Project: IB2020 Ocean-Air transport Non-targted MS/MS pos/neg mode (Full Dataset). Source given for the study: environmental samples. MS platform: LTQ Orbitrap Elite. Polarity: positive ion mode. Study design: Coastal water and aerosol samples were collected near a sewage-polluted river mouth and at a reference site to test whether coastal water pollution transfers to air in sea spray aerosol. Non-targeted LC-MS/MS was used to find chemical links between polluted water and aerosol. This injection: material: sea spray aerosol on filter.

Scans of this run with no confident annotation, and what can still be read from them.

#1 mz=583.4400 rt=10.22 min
57.070 85 C4H9+ | 71.085 175 C5H11+ | 73.064 51 C4H9O+
85.101 198 C6H13+ | 87.044 74 C4H7O2+ | 89.059 1000 C4H9O2+
97.101 26 | 99.116 27 | 107.070 90 C4H11O3+
111.116 23 | 117.090 68 C6H13O2+ | 130.086 37
131.069 21 | 133.085 617 C6H13O3+ | 177.111 121 C8H17O4+
Annotation: Likely Polidocanol, CCCCCCCCCCCCOCCOCCOCCOCCOCCOCCOCCOCCOCCO or a close isomer (C30H62O10, [M+H]+). Confidence 0.85.
Structure candidates for C30H62O10 [M+H]+, most likely first: Polidocanol, CCCCCCCCCCCCOCCOCCOCCOCCOCCOCCOCCOCCOCCO (85%) | something else (15%)

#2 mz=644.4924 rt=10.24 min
57.070 68 C4H9+ | 71.085 153 C5H11+ | 73.065 65 C4H9O+
85.101 182 C6H13+ | 87.044 62 C4H7O2+ | 89.059 1000 C4H9O2+
97.101 33 | 99.116 37 | 107.070 86 C4H11O3+
111.116 36 | 113.132 20 | 117.090 110 C6H13O2+
131.069 44 C6H11O3+ | 133.085 810 C6H13O3+ | 169.194 21
177.111 193 C8H17O4+ | 182.839 31 | 221.136 24
231.031 23 | 307.699 31 | 381.789 22
480.309 20
Annotation: Tentatively CCCCCCCCCCCCOCCOCCOCCOCCOCCOCCOCCOCCOCCOCCO or a related isomer (C32H66O11, [M+NH4]+). Confidence 0.52.
Structure candidates for C32H66O11 [M+NH4]+, most likely first: CCCCCCCCCCCCOCCOCCOCCOCCOCCOCCOCCOCCOCCOCCO (52%) | something else (48%)

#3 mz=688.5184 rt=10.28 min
57.070 73 C4H9+ | 71.085 154 C5H11+ | 73.064 62 C4H9O+
85.101 160 C6H13+ | 87.043 84 C4H7O2+ | 89.059 1000 C4H9O2+
97.101 31 | 99.116 36 | 107.070 91 C4H11O3+
111.116 29 | 117.090 95 C6H13O2+ | 130.086 27
131.070 41 C6H11O3+ | 133.085 803 C6H13O3+ | 135.101 24
169.194 30 | 175.096 22 | 177.111 173 C8H17O4+
257.249 32
Annotation: Tentatively CCCCCCCCCCCCOCCOCCOCCOCCOCCOCCOCCOCCOCCOCCOCCO or a related isomer (C34H70O12, [M+NH4]+). Confidence 0.56.
Structure candidates for C34H70O12 [M+NH4]+, most likely first: CCCCCCCCCCCCOCCOCCOCCOCCOCCOCCOCCOCCOCCOCCOCCO (56%) | something else (44%)

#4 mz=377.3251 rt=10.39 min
57.068 41 | 57.071 106 C4H9+ | 59.050 40
69.070 24 | 71.085 291 C5H11+ | 83.085 21
85.101 337 C6H13+ | 89.059 1000 | 90.062 36
97.101 21 | 99.116 23 | 103.075 64 C5H11O2+
107.070 152 C4H11O3+ | 117.091 24 | 130.086 40
133.086 744 | 134.089 51 | 151.096 179 C6H15O4+
177.112 105 | 195.122 495 C8H19O5+ | 196.126 40
Annotation: Tentatively 2-[2-[2-(2-tridecoxyethoxy)ethoxy]ethoxy]ethanol, CCCCCCCCCCCCCOCCOCCOCCOCCO or a related isomer (C21H44O5, [M+H]+). Confidence 0.57.
Structure candidates for C21H44O5 [M+H]+, most likely first: 2-[2-[2-(2-tridecoxyethoxy)ethoxy]ethoxy]ethanol, CCCCCCCCCCCCCOCCOCCOCCOCCO (57%) | something else (43%)

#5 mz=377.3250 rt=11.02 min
57.070 111 C4H9+ | 69.070 31 | 71.085 225 C5H11+
73.064 24 | 83.085 27 | 85.101 192 C6H13+
89.059 1000 | 97.101 37 | 107.070 133 C4H11O3+
109.101 24 | 111.116 24 | 130.086 42
133.086 591 | 149.023 45 | 151.096 128 C6H15O4+
177.112 78 | 195.122 249 C8H19O5+
Annotation: Tentatively 2-[2-[2-(2-tridecoxyethoxy)ethoxy]ethoxy]ethanol, CCCCCCCCCCCCCOCCOCCOCCOCCO or a related isomer (C21H44O5, [M+H]+). Confidence 0.58.
Structure candidates for C21H44O5 [M+H]+, most likely first: 2-[2-[2-(2-tridecoxyethoxy)ethoxy]ethoxy]ethanol, CCCCCCCCCCCCCOCCOCCOCCOCCO (58%) | something else (42%)

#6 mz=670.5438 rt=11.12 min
57.068 84 | 57.070 167 C4H9+ | 59.047 91
59.050 266 C3H7O+ | 71.085 1000 C5H11+ | 83.086 60 C6H11+
96.033 55 | 97.101 121 C7H13+ | 113.132 163 C8H17+
117.090 534 C6H13O2+ | 190.242 60 | 200.808 59
215.189 67 | 253.047 63 | 346.008 54
352.949 55 | 438.694 61 | 450.930 55
496.063 55
Annotation: Likely formula C35H72O10 ([M+NH4]+, ion C35H76NO10+). Likely class: Organooxygen compounds. This scan alone may not settle the call. Confidence 0.78.

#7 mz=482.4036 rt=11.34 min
57.070 60 C4H9+ | 71.085 178 C5H11+ | 73.064 31
83.085 20 | 85.101 150 C6H13+ | 87.043 31
89.059 1000 | 97.101 31 | 99.117 31
107.070 100 C4H11O3+ | 111.116 25 | 113.132 23
117.091 33 | 130.086 40 | 133.085 936
151.096 43 C6H15O4+ | 177.112 259 | 183.211 24
195.122 53 C8H19O5+ | 239.148 63 C10H23O6+ | 271.264 23
283.174 202 C12H27O7+
Annotation: Likely formula C25H52O7 ([M+NH4]+, ion C25H56NO7+). Confidence 0.87.
Structure candidates for C25H52O7 [M+NH4]+, most likely first: CCCCCCCCCCCCCOCCOCCOCCOCCOCCOCCO (27%) | CCCCCCCCCCCC(C)OCCOCCOCCOCCOCCOCCO (in silico) (8%) | something else (65%)

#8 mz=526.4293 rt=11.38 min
57.070 64 C4H9+ | 71.085 155 C5H11+ | 73.064 38
83.085 21 | 85.101 148 C6H13+ | 87.043 31
89.059 1000 | 97.100 30 | 99.116 30
107.070 81 C4H11O3+ | 111.116 21 | 113.132 24
117.090 39 | 130.086 49 | 133.085 977
151.096 37 | 177.111 245 | 183.210 29
195.122 26 | 221.137 21 | 239.148 52 C10H23O6+
283.174 44 C12H27O7+ | 327.199 98 C14H31O8+
Annotation: Tentatively CCCCCCCCCCCCCOCCOCCOCCOCCOCCOCCOCCO or a related isomer (C27H56O8, [M+NH4]+). Likely class: Organooxygen compounds. Confidence 0.68.
Structure candidates for C27H56O8 [M+NH4]+, most likely first: CCCCCCCCCCCCCOCCOCCOCCOCCOCCOCCOCCO (68%) | CC(C)CCCCCCCCCCOCCOCCOCCOCCOCCOCCOCCO (4%) | something else (28%)

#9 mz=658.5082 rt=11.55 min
57.070 80 C4H9+ | 71.085 199 C5H11+ | 85.101 141 C6H13+
86.071 40 | 86.079 44 | 87.043 89 C4H7O2+
89.059 1000 C4H9O2+ | 107.070 89 C4H11O3+ | 111.116 49 C8H15+
117.090 68 C6H13O2+ | 127.120 63 | 133.085 864 C6H13O3+
163.984 44 | 177.112 213 C8H17O4+ | 271.263 40
306.013 45 | 331.978 50 | 393.328 42
452.679 46 | 575.414 69
Annotation: Tentatively C13-Alcohol-10-ethoxylate, CCCCCCCCCCCCCOCCOCCOCCOCCOCCOCCOCCOCCOCCOCCO or a related isomer (C33H68O11, [M+NH4]+). Confidence 0.52.
Structure candidates for C33H68O11 [M+NH4]+, most likely first: C13-Alcohol-10-ethoxylate, CCCCCCCCCCCCCOCCOCCOCCOCCOCCOCCOCCOCCOCCOCCO (20%) | CC(C)CCCCCCCCCCOCCOCCOCCOCCOCCOCCOCCOCCOCCOCCO (4%) | something else (76%)

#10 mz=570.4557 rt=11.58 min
57.070 70 C4H9+ | 71.085 156 C5H11+ | 73.064 42 C4H9O+
85.101 152 C6H13+ | 87.044 53 C4H7O2+ | 89.059 1000 C4H9O2+
90.062 38 | 97.101 37 | 99.117 33
107.070 76 C4H11O3+ | 111.116 26 | 113.132 23
117.091 60 C6H13O2+ | 130.086 42 | 131.070 25
133.085 859 C6H13O3+ | 134.089 44 | 151.096 24
177.112 240 C8H17O4+ | 183.210 24 | 221.137 25
239.149 25 | 271.262 23 | 283.175 21
371.225 21
Annotation: Tentatively CCCCCCCCCCCCCOCCOCCOCCOCCOCCOCCOCCOCCO or a related isomer (C29H60O9, [M+NH4]+). Confidence 0.52.
Structure candidates for C29H60O9 [M+NH4]+, most likely first: CCCCCCCCCCCCCOCCOCCOCCOCCOCCOCCOCCOCCO (32%) | CC(C)CCCCCCCCCCOCCOCCOCCOCCOCCOCCOCCOCCO (10%) | something else (58%)

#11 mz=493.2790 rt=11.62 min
62.067 39 | 69.070 75 C5H9+ | 71.085 43 C5H11+
81.070 122 C6H9+ | 83.085 43 C6H11+ | 85.101 91 C6H13+
89.060 107 C4H9O2+ | 95.085 87 C7H11+ | 97.101 91 C7H13+
101.012 38 | 105.848 37 | 109.101 182 C8H13+
111.116 77 C8H15+ | 117.125 43 | 123.116 86 C9H15+
133.086 108 C6H13O3+ | 137.132 48 C10H17+ | 149.096 41 C10H13O+
165.886 39 | 311.294 39 | 333.391 40
413.323 1000 C22H46NaO5+ (loss of SO3)
Annotation: Tentative composition C22H46NaO8S+. Confidence 0.68.
Structure candidates for C22H46O8S [M+Na]+, most likely first: CCCCCCCCCCCCCCOCCOCCOCCOCCOS(=O)(=O)O (17%) | CCCCCCCCCCCCCCCCOCC(O)COCC(O)COS(=O)(=O)O (in silico) (3%) | something else (80%)

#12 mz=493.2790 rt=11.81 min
85.101 35 | 89.059 71 C4H9O2+ | 97.101 28
123.116 34 | 133.086 61 C6H13O3+ | 209.010 56 C6H9O6S+
253.037 30 | 413.322 1000 C22H46NaO5+ (loss of SO3) | 449.252 48 C20H42NaO7S+ (loss of C2H4O)
493.281 149 C22H46NaO8S+ (precursor)
Annotation: Likely formula C22H46O8S ([M+Na]+, ion C22H46NaO8S+). This scan alone may not settle the call. Confidence 0.85.

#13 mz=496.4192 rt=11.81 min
57.070 61 C4H9+ | 71.085 161 C5H11+ | 73.064 38
83.085 35 | 85.101 148 C6H13+ | 89.059 1000
97.101 42 C7H13+ | 99.116 22 | 107.070 73 C4H11O3+
111.117 26 | 117.091 36 | 130.086 43
133.085 855 | 151.096 35 | 177.112 198
195.122 50 C8H19O5+ | 239.148 59 C10H23O6+ | 283.174 135 C12H27O7+
285.277 22
Annotation: Tentatively 3,6,9,12,15,18-Hexaoxadotriacontan-1-ol, CCCCCCCCCCCCCCOCCOCCOCCOCCOCCOCCO or a related isomer (C26H54O7, [M+NH4]+). Likely class: Organooxygen compounds. Confidence 0.52.
Structure candidates for C26H54O7 [M+NH4]+, most likely first: 3,6,9,12,15,18-Hexaoxadotriacontan-1-ol, CCCCCCCCCCCCCCOCCOCCOCCOCCOCCOCCO (34%) | something else (66%)

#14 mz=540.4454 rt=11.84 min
57.068 32 | 57.071 68 | 71.086 160 C5H11+
73.065 32 | 83.086 38 | 85.101 182 C6H13+
87.044 32 | 89.059 1000 | 97.101 55 C7H13+
99.117 41 C7H15+ | 107.070 105 C4H11O3+ | 111.117 26
117.090 57 C6H13O2+ | 127.148 25 | 130.086 37
133.085 977 | 151.097 31 | 177.111 219
195.122 22 | 197.227 23 | 221.138 29
239.150 31 | 283.173 27 | 285.280 27
327.201 61 C14H31O8+
Annotation: Tentatively CCCCCCCCCCCCCCOCCOCCOCCOCCOCCOCCOCCO or a related isomer (C28H58O8, [M+NH4]+). Confidence 0.52.
Structure candidates for C28H58O8 [M+NH4]+, most likely first: CCCCCCCCCCCCCCOCCOCCOCCOCCOCCOCCOCCO (32%) | something else (68%)

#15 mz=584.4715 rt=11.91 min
57.070 86 C4H9+ | 71.085 191 C5H11+ | 83.085 51 C6H11+
85.101 188 C6H13+ | 87.044 56 C4H7O2+ | 89.059 1000 C4H9O2+
107.069 80 C4H11O3+ | 116.958 33 | 117.090 57 C6H13O2+
133.085 964 C6H13O3+ | 177.111 300 C8H17O4+ | 473.398 34
Annotation: Tentatively CCCCCCCCCCCCCCOCCOCCOCCOCCOCCOCCOCCOCCO or a related isomer (C30H62O9, [M+NH4]+). Likely class: Organooxygen compounds. Confidence 0.53.
Structure candidates for C30H62O9 [M+NH4]+, most likely first: CCCCCCCCCCCCCCOCCOCCOCCOCCOCCOCCOCCOCCO (36%) | something else (64%)

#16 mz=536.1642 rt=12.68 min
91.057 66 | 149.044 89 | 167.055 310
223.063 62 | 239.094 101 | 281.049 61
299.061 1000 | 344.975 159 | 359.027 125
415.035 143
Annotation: Likely siloxane background ion. Confidence 0.95.

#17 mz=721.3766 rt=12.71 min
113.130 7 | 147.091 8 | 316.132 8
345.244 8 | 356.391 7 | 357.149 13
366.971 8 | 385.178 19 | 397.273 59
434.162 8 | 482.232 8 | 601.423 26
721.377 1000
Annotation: Mass differences fit C12H20O10 to 397.273. Low-mass fragments fit 147.091 C9H11N2+.

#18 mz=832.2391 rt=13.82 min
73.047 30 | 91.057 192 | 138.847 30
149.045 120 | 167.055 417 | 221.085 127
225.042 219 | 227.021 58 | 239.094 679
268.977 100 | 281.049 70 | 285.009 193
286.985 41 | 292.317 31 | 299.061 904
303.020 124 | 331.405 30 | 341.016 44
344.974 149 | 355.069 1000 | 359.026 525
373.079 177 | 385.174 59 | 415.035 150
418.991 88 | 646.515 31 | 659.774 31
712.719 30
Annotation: Likely siloxane background ion. Confidence 0.95.

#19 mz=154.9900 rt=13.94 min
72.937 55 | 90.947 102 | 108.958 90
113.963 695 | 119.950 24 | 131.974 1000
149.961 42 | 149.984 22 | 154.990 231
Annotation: Likely inorganic or metal-containing ion. Confidence 0.80.
